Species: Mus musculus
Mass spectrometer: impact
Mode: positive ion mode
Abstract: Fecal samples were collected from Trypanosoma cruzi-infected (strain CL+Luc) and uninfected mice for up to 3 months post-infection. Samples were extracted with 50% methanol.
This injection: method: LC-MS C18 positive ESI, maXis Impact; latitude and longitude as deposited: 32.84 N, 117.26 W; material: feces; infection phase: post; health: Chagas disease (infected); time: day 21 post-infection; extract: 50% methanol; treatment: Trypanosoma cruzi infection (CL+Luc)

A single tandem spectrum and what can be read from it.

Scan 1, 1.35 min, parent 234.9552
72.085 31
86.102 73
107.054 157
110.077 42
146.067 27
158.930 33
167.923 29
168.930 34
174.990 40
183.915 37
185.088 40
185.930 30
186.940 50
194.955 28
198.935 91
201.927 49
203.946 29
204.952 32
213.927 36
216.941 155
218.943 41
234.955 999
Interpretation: Likely inorganic or metal-containing ion. A better scan would help confirm this.
